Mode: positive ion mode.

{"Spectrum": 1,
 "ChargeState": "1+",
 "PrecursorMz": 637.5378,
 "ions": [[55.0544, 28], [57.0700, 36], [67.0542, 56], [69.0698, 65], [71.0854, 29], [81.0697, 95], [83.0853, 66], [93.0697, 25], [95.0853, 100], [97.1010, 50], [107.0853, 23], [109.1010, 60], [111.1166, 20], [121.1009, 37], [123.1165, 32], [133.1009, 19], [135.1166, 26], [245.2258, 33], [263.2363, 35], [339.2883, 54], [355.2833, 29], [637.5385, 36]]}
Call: Ion formula probably C39H73O6+. It comes off at 609 s.

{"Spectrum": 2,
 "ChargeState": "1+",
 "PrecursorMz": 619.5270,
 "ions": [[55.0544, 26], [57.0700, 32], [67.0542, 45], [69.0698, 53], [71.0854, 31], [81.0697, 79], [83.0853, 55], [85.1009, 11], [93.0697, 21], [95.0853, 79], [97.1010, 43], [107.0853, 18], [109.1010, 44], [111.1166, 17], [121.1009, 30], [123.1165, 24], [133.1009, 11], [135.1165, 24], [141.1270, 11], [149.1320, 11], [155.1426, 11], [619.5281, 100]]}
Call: Assigned ions: 109.1010 C8H13+, 95.0853 C7H11+, 83.0853 C6H11+, 81.0697 C6H9+, 69.0698 C5H9+, 67.0542 C5H7+. Ion formula probably C39H71O5+. It comes off at 610 s.

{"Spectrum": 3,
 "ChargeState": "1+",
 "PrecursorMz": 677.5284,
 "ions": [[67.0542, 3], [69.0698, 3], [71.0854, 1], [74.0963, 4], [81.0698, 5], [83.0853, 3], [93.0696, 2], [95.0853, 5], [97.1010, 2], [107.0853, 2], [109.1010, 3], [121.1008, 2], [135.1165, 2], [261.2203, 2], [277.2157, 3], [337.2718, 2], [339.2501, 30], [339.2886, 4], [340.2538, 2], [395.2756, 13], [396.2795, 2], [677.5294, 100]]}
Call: Ion formula probably C39H74NaO7+. This scan alone may not settle the call. It comes off at 611 s.

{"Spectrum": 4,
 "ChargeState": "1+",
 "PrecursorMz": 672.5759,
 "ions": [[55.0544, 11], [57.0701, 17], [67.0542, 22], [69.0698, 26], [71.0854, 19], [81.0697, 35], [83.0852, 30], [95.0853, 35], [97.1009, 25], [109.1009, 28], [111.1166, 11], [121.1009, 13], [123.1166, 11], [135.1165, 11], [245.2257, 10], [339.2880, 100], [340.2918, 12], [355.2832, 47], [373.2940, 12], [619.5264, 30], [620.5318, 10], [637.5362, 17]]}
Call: Main product ions: 355.2832 C21H39O4+, 339.2880 C21H39O3+, 95.0853 C7H11+, 81.0697 C6H9+. Ion formula probably C39H78NO7+. It comes off at 614 s.

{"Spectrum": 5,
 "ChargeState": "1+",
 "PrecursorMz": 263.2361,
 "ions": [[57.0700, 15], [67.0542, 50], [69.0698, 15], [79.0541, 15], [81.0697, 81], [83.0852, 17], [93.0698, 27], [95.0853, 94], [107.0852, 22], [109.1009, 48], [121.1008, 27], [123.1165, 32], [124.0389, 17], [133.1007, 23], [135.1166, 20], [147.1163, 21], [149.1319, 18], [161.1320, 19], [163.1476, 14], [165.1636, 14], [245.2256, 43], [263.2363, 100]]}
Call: Losses from the precursor: H2O to 245.2256. Main product ions: 245.2256 C18H29+, 123.1165 C9H15+, 109.1009 C8H13+, 95.0853 C7H11+, 81.0697 C6H9+, 67.0542 C5H7+. Ion formula C18H31O+; adduct and structure open. Class: Fatty Acyls. It comes off at 615 s.

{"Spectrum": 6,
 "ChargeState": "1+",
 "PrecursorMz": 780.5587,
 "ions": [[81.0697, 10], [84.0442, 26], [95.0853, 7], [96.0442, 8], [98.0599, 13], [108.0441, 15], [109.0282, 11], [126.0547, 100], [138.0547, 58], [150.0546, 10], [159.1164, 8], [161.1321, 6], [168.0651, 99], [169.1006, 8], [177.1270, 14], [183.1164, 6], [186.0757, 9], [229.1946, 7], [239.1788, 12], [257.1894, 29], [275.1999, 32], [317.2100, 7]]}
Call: By mass alone: 168.0651 C8H10NO3+, 138.0547 C7H8NO2+, 126.0547 C6H8NO2+, 108.0441 C6H6NO+, 84.0442 C4H6NO+. Commonly read as 84.0442 (glutamate or glutamine fragment), though other structures fit. It comes off at 616 s.

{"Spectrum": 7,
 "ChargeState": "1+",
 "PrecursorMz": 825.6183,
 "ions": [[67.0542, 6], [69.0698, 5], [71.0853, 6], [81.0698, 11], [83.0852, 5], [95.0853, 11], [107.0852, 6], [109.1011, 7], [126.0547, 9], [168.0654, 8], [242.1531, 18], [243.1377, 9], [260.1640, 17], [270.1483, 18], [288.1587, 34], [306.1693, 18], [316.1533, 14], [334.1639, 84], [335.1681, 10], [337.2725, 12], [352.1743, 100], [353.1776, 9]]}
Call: By mass alone: 168.0654 C8H10NO3+, 126.0547 C6H8NO2+, 109.1011 C8H13+, 95.0853 C7H11+, 81.0698 C6H9+. It comes off at 618 s.

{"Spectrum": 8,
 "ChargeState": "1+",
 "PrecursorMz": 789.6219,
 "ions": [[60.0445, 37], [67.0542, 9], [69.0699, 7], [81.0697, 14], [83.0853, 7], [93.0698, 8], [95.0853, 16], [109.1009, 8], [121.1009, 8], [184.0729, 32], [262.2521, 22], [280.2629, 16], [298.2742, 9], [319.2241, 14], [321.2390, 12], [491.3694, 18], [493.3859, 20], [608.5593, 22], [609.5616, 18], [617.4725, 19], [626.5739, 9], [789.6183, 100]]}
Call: By mass alone: 109.1009 C8H13+, 95.0853 C7H11+, 81.0697 C6H9+, 67.0542 C5H7+, 60.0445 C2H6NO+. It comes off at 621 s.

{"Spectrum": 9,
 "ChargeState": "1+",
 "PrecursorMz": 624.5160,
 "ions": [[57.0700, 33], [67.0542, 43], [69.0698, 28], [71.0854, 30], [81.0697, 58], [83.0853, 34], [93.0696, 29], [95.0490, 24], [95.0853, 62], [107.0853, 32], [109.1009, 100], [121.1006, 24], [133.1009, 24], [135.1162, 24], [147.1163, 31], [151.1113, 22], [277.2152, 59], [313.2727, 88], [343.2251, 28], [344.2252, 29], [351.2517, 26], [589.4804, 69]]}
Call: Losses from the precursor: H2O + NH3 to 589.4804. Main product ions: 313.2727 C19H37O3+, 109.1009 C8H13+. Ion formula probably C37H70NO6+. It comes off at 621 s.

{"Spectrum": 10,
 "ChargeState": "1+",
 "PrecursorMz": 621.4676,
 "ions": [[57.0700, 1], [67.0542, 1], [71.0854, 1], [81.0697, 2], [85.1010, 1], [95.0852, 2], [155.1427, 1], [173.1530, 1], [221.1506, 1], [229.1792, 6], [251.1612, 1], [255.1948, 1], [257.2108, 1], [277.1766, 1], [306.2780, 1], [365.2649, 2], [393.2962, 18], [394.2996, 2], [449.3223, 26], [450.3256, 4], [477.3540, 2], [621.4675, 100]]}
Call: By mass alone: 95.0852 C7H11+, 81.0697 C6H9+, 71.0854 C5H11+. Formula candidates: C35H66NaO7+ (86% of fragment height). It comes off at 624 s.

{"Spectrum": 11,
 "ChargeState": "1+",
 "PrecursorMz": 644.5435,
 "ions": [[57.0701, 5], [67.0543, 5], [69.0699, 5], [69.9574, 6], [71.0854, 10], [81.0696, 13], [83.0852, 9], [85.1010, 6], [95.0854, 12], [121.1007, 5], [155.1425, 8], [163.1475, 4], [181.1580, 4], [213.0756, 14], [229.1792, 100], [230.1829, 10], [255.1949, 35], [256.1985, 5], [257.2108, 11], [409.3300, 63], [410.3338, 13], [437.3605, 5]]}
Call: By mass alone: 155.1425 C10H19O+, 95.0854 C7H11+, 83.0852 C6H11+, 81.0696 C6H9+, 71.0854 C5H11+. It comes off at 624 s.

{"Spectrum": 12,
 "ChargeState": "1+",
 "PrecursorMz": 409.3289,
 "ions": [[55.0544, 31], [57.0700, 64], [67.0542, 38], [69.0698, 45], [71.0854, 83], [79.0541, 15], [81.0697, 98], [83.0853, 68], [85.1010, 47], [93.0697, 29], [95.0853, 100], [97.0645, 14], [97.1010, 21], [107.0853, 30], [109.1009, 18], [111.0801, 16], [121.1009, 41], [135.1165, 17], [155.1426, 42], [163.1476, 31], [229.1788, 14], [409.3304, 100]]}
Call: Fragments: 95.0853 C7H11+, 81.0697 C6H9+. Ion C25H45O4+, likely [M+H-H2O]+ of C25H46O5; structure open. It comes off at 625 s.

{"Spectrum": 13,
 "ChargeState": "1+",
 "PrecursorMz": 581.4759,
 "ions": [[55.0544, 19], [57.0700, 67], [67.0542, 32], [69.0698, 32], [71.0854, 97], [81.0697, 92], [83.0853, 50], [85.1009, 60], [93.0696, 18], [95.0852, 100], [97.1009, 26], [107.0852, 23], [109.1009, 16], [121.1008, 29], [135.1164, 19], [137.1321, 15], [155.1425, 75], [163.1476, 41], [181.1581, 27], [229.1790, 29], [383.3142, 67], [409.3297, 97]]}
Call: Peaks explained: 409.3297 C25H45O4+, 383.3142 C23H43O4+, 155.1425 C10H19O+, 95.0852 C7H11+, 81.0697 C6H9+, 71.0854 C5H11+. Ion formula probably C35H65O6+. Class: Glycerolipids. It comes off at 625 s.

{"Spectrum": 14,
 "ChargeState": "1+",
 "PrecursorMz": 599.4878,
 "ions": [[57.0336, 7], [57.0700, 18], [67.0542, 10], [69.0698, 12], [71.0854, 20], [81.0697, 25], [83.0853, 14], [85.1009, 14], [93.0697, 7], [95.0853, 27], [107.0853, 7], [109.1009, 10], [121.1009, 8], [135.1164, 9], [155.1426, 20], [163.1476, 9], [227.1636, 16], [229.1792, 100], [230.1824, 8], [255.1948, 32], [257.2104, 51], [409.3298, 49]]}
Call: Ion formula probably C35H67O7+. This ion alone may not settle the call. It comes off at 626 s.

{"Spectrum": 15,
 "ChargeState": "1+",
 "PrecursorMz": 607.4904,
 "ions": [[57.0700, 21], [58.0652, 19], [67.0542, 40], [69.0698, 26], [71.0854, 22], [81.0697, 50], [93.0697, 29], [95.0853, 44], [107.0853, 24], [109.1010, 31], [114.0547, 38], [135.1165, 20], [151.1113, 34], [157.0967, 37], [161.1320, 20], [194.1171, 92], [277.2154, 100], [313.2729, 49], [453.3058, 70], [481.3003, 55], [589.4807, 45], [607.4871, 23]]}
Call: Losses from the precursor: H2O to 589.4807. Assigned ions: 313.2729 C19H37O3+, 277.2154 C18H29O2+, 81.0697 C6H9+. Ion formula probably C37H67O6+. It comes off at 626 s.

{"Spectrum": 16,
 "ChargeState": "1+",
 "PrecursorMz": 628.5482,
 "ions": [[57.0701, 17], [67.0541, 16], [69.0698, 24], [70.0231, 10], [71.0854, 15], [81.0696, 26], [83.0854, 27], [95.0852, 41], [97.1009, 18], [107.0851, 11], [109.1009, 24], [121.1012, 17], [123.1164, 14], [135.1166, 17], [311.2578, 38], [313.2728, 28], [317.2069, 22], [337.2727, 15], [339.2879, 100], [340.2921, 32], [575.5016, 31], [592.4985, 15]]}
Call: Fragment formulas: 339.2879 C21H39O3+, 311.2578 C19H35O3+, 95.0852 C7H11+. Ion C37H74NO6+, likely [M+NH4]+ of C37H70O6; structure open. It comes off at 631 s.

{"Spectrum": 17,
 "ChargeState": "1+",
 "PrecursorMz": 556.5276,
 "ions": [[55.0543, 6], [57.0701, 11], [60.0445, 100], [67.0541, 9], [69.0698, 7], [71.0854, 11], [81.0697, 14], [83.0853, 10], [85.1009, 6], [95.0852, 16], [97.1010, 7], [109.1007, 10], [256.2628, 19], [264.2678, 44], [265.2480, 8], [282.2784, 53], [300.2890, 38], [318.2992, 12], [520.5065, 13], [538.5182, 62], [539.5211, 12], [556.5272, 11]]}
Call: Losses from the precursor: H2O to 538.5182, 2 H2O to 520.5065. Peaks explained: 538.5182 C34H68NO3+, 282.2784 C18H36NO+, 264.2678 C18H34N+, 60.0445 C2H6NO+. Probably Cer 34:0;O3, C34H69NO4, as [M+H]+. It comes off at 631 s.

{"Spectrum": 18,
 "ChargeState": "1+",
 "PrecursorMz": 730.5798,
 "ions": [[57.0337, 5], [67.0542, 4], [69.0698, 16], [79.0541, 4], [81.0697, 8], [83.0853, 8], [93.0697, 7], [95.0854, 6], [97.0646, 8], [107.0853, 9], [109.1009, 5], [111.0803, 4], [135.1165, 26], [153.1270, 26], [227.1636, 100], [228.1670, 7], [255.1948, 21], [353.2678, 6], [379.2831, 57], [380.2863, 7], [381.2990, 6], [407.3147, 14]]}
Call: Ion C41H80NO9+, likely [M+NH4]+ of C41H76O9; structure open. This scan alone may not settle the call. It comes off at 633 s.

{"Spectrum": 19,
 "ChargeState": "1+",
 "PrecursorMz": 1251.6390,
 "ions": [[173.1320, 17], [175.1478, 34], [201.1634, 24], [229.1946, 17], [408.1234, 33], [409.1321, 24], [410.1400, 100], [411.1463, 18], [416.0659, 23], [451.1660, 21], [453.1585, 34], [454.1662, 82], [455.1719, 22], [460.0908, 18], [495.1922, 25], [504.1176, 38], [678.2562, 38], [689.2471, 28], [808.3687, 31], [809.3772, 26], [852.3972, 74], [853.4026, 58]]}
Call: By mass alone: 173.1320 C13H17+. It comes off at 636 s.

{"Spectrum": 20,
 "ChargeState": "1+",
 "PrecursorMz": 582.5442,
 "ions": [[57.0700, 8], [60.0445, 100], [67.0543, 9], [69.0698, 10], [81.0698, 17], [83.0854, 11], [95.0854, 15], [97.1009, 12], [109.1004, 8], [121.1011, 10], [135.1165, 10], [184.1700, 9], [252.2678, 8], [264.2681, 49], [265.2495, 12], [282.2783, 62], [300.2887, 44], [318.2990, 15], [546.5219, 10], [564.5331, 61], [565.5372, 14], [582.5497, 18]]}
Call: Losses from the precursor: H2O to 564.5331. A weak lead: Cer 36:1;O3, C36H71NO4, [M+H]+. It comes off at 637 s.

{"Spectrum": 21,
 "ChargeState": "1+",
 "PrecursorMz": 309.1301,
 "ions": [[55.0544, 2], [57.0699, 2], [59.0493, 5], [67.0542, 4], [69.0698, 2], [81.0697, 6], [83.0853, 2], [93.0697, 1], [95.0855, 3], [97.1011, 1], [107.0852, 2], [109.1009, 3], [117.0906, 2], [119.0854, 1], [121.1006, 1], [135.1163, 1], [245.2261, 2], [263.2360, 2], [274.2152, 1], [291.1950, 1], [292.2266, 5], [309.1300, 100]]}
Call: Assigned ions: 109.1009 C8H13+, 95.0855 C7H11+, 83.0853 C6H11+, 81.0697 C6H9+, 67.0542 C5H7+, 59.0493 C3H7O+. Ion C14H22NaO6+, likely [M+Na]+ of C14H22O6; structure open. It comes off at 638 s.

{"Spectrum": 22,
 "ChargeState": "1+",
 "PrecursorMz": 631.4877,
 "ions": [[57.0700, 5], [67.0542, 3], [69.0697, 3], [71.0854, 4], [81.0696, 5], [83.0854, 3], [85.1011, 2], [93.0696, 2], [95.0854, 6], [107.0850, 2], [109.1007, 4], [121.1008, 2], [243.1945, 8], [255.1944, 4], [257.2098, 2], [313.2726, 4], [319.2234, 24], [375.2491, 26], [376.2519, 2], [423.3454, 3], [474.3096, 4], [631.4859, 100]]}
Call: Fragments: 375.2491 C21H36NaO4+, 319.2234 C18H32NaO3+, 243.1945 C14H27O3+, 95.0854 C7H11+, 81.0696 C6H9+, 57.0700 C4H9+. Ion formula probably C37H68NaO6+. It comes off at 638 s.

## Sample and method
Species: Alternaria
MS platform: Q Exactive
Run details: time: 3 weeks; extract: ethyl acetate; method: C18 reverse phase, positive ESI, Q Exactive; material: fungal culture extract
Project: Chemical and Genetic Fungal Diversity
Tags: LCMS, ALTERNARIA
